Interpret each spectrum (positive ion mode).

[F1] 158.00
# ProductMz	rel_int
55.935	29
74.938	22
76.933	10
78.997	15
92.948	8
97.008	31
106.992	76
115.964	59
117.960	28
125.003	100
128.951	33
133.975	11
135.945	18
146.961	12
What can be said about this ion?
Likely inorganic or metal-containing ion. Confidence 0.80. Observed at 4.8 min.

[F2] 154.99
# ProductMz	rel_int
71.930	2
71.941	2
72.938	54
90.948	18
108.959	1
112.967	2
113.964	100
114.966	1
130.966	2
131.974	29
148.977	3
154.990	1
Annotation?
Likely inorganic or metal-containing ion. Confidence 0.80. Observed at 4.8 min.

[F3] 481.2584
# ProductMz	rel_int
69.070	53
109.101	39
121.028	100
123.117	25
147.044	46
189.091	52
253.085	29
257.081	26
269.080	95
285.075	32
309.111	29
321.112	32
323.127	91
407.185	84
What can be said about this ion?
By mass alone: 123.117 C9H15+, 109.101 C8H13+, 69.070 C5H9+. Observed at 4.8 min.

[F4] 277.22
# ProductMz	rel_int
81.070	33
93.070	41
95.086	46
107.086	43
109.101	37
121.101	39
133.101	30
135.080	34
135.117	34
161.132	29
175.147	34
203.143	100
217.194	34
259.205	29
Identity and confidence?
Unassigned. Observed at 4.8 min.

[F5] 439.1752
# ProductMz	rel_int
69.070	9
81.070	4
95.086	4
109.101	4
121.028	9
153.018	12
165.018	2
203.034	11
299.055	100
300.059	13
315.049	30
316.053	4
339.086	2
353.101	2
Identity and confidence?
By mass alone: 69.070 C5H9+. Observed at 4.8 min.

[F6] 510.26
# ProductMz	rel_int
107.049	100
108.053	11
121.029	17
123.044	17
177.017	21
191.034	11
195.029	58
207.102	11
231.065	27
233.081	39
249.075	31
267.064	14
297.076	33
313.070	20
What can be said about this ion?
By mass alone: 123.044 C7H7O2+, 107.049 C7H7O+. Observed at 4.8 min.

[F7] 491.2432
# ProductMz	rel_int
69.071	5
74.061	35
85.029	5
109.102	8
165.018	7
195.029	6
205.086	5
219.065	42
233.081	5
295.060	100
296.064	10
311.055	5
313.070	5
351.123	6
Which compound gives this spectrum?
By mass alone: 109.102 C8H13+, 74.061 C3H8NO+, 69.071 C5H9+. Observed at 4.8 min.

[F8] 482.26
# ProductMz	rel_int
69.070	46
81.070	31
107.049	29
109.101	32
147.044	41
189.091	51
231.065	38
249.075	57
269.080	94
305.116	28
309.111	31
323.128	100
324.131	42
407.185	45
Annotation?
Best ion formula, uncertain: C29H37O6+. What was isolated is the M+1 isotope of that ion. Confidence 0.83. Observed at 4.8 min.

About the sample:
Organism: Euphorbiaceae
Acquired on: Q-Exactive Plus
Preparation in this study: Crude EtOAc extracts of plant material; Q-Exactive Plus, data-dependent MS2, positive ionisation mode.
This injection: material: plant crude extract; method: Q-Exactive Plus, ddMS2, positive mode; setting: New Caledonia; extract: ethyl acetate
Dataset: New Caledonian Euphorbiaceae part1
Tags: euphorbiaceae, new-caledonia
Accession: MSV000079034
